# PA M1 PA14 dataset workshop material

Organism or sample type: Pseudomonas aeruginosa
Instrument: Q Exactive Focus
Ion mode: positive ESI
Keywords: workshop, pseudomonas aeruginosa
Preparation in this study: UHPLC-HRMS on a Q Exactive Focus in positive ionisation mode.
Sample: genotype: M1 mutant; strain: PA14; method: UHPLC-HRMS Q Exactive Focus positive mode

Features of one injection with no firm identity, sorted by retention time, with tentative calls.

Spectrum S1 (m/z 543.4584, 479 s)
	MZ=55.0549; ab=137; id=C4H7+
	MZ=57.0705; ab=80; id=C4H9+
	MZ=67.0548; ab=896; id=C5H7+
	MZ=69.0704; ab=92; id=C5H9+
	MZ=79.0547; ab=754; id=C6H7+
	MZ=81.0703; ab=840; id=C6H9+
	MZ=83.0856; ab=83; id=C6H11+
	MZ=91.0544; ab=483; id=C7H7+
	MZ=93.0701; ab=999; id=C7H9+
	MZ=95.0858; ab=769; id=C7H11+
	MZ=105.0697; ab=394; id=C8H9+
	MZ=107.0858; ab=552; id=C8H11+
	MZ=109.1010; ab=294; id=C8H13+
	MZ=117.0698; ab=99; id=C9H9+
	MZ=119.0857; ab=478; id=C9H11+
	MZ=121.1010; ab=442; id=C9H13+
	MZ=131.0857; ab=88; id=C10H11+
	MZ=133.1009; ab=420; id=C10H13+
	MZ=135.1163; ab=326; id=C10H15+
	MZ=145.1010; ab=134; id=C11H13+
	MZ=147.1162; ab=384
	MZ=149.1317; ab=83
	MZ=159.1157; ab=94
	MZ=161.1318; ab=144
	MZ=175.1472; ab=91
	MZ=201.1631; ab=90
	MZ=325.2879; ab=259
	MZ=543.4575; ab=376; id=C27H63N2O8+ precursor
-> Best ion formula, uncertain: C27H63N2O8+. Another ion of the same compound would help confirm this. (p = 0.81)

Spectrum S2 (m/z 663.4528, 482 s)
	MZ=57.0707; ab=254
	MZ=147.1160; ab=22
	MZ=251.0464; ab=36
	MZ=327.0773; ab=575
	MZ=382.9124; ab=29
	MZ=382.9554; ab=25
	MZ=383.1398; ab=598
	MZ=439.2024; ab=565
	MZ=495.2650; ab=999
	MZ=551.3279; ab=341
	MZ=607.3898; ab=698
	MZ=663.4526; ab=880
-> Neutral losses: C4H8 to 607.3898. Candidate ion formulas, none certain: C44H59N2O3+ (79% of fragment height).

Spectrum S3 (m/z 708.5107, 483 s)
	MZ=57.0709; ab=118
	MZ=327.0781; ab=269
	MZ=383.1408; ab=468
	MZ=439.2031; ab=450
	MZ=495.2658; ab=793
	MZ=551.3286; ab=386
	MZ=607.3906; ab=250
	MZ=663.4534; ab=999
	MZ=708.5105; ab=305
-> Neutral losses: C2H7N to 663.4534. Candidate ion formulas, none certain: C46H66N3O3+ (91% of fragment height).

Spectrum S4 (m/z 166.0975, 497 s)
	MZ=67.0298; ab=42; id=C3H3N2+ (C5H9NO lost)
	MZ=83.0609; ab=37
	MZ=120.0809; ab=46
	MZ=124.0870; ab=999; id=C6H10N3+ (C2H2O lost)
	MZ=125.0713; ab=68; id=C6H9N2O+ (C2H3N lost)
	MZ=125.0822; ab=473
	MZ=149.0814; ab=84
	MZ=149.1073; ab=21
	MZ=166.0974; ab=245; id=C8H12N3O+ precursor
-> Likely formula C8H11N3O ([M+H]+, ion C8H12N3O+). (p = 0.88).
Structure candidates for C8H11N3O [M+H]+, most likely first: N-(2,5-dimethylpyrimidin-4-yl)acetamide, CC(=O)Nc1nc(C)ncc1C (in silico), p=0.09; CC(=O)Nc1cnc(C)nc1C (in silico), p=0.04; CC(=O)Nc1nc(C)cnc1C (in silico), p=0.04; something else, p=0.83

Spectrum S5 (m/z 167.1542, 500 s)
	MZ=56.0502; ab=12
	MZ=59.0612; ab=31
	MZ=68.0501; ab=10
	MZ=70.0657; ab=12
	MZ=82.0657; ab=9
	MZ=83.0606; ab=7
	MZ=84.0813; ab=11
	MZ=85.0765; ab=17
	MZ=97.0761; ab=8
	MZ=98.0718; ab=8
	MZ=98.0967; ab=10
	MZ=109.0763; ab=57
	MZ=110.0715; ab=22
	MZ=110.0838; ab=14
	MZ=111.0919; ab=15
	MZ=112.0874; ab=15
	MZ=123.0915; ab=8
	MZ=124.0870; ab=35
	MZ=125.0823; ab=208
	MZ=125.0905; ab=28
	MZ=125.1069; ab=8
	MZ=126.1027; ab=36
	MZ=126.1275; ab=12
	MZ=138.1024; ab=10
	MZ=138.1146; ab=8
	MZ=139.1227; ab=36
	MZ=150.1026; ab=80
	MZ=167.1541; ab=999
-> Best ion formula, uncertain: C10H19N2+. The call may need more than this one scan.

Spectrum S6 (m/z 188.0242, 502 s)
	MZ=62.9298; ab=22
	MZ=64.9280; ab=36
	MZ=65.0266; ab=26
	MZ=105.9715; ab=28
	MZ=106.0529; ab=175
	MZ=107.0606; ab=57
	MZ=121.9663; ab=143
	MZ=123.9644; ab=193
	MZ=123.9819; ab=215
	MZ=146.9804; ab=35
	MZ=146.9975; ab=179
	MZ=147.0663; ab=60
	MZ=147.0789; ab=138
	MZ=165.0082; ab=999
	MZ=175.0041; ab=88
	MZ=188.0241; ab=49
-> Likely iron adduct ion: FeC5H12N2O2+. (p = 0.81)

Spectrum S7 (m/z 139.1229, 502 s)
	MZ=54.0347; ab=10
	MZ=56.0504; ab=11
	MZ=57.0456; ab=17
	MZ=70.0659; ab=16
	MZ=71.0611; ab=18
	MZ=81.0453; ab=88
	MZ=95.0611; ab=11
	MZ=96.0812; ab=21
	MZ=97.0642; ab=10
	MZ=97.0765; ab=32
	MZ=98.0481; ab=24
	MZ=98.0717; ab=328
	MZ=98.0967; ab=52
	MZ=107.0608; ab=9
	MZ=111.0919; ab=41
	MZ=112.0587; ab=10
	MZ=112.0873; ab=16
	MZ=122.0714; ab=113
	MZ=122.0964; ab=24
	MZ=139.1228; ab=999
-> Best ion formula, uncertain: C8H15N2+. The call may need more than this one scan.

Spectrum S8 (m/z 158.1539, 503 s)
	MZ=56.0503; ab=52; id=C3H6N+
	MZ=57.0707; ab=18; id=C4H9+
	MZ=58.0660; ab=225; id=C3H8N+
	MZ=59.0610; ab=14
	MZ=69.0706; ab=65; id=C5H9+ (C4H11NO lost)
	MZ=70.0659; ab=26; id=C4H8N+ (C5H12O lost)
	MZ=72.0814; ab=8
	MZ=81.0705; ab=10
	MZ=85.0653; ab=25; id=C5H9O+ (C4H11N lost)
	MZ=86.0970; ab=133; id=C5H12N+ (C4H8O lost)
	MZ=87.0559; ab=34
	MZ=95.0861; ab=8
	MZ=101.1157; ab=12
	MZ=102.0554; ab=60
	MZ=102.0917; ab=51; id=C5H12NO+ (C4H8 lost)
	MZ=112.1123; ab=355; id=C7H14N+ (C2H6O lost)
	MZ=123.1169; ab=45; id=C9H15+ (H2O + NH3 lost)
	MZ=130.1227; ab=40; id=C7H16NO+ (C2H4 lost)
	MZ=158.1538; ab=999; id=C9H20NO+ precursor
-> Likely formula C9H19NO ([M+H]+, ion C9H20NO+). (p = 0.83).
Structure candidates for C9H19NO [M+H]+, most likely first: 4-(tert-butylamino)pentan-2-one, CC(=O)CC(C)NC(C)(C)C, p=0.18; 2,2,6,6-Tetramethyl-4-piperidinol, CC1(C)CC(O)CC(C)(C)N1, p=0.15; CCCCNC(C)CC(C)=O (in silico), p=0.03; something else, p=0.64
